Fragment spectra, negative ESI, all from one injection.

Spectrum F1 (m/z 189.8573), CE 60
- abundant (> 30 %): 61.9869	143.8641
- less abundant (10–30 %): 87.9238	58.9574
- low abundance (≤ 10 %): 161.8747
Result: Likely inorganic or metal-containing ion. (p = 0.80). RT = 5.9 min

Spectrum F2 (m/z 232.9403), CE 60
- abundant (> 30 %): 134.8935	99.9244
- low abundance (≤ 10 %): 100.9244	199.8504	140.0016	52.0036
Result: Likely inorganic or metal-containing ion. (p = 0.65) The spectrum may be mixed. RT = 12.6 min

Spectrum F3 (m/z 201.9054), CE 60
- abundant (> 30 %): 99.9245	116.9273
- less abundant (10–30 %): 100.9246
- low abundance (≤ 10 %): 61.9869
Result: Likely inorganic or metal-containing ion. (p = 0.80). RT = 9.6 min

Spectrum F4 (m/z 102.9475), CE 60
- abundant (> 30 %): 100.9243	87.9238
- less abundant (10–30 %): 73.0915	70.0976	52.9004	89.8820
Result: Likely inorganic or metal-containing ion. (p = 0.65). RT = 7.9 min

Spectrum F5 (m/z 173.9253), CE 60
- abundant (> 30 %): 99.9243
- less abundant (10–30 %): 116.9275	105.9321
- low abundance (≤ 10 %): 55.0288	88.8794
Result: Likely inorganic or metal-containing ion. (p = 0.65). RT = 9.6 min

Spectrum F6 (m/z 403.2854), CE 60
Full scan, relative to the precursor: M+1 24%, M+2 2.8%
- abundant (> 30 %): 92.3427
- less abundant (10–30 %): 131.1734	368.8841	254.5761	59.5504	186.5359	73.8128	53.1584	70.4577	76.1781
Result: Ion formula probably C25H39O4-. Another ion of the same compound would help confirm this. Some main peaks are unassigned, so the spectrum may be mixed. RT = 8.9 min

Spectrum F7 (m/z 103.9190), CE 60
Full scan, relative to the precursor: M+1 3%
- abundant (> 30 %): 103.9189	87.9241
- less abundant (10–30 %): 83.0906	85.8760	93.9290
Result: Likely inorganic or metal-containing ion. (p = 0.65). RT = 6.0 min

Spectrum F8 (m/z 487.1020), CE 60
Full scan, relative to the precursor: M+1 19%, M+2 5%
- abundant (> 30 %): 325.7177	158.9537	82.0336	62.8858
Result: Likely inorganic or metal-containing ion. (p = 0.65). RT = 6.8 min

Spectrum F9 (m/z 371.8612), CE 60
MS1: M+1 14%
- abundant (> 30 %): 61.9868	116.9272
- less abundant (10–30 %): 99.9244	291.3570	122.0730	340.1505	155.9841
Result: Likely inorganic or metal-containing ion. (p = 0.65). RT = 11.5 min

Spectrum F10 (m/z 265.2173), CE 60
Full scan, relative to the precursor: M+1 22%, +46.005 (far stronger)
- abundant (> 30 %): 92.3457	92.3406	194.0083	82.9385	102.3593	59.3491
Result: Ion formula probably C17H29O2-. Another ion of the same compound would help confirm this. Some main peaks are unassigned, so the spectrum may be mixed. RT = 6.1 min

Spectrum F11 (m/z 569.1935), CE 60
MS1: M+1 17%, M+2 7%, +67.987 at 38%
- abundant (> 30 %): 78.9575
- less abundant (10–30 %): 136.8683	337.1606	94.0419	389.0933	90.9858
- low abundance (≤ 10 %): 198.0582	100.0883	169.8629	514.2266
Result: By mass alone: 100.0883 C4H10N3-, 94.0419 C4H4N3-. No confident formula. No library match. RT = 7.3 min

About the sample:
Source: Rattus norvegicus
Instrument: Thermo Q Exactive Orbitrap
Treatment: normal saline (control)
Material: feces
Health: healthy control
This injection: concentration: 0.90%; duration: 2 weeks; chromatography: Reversed phase; ACQUITY UPLC HSS T3 (100 x 2.1mm, 1.8um)
Data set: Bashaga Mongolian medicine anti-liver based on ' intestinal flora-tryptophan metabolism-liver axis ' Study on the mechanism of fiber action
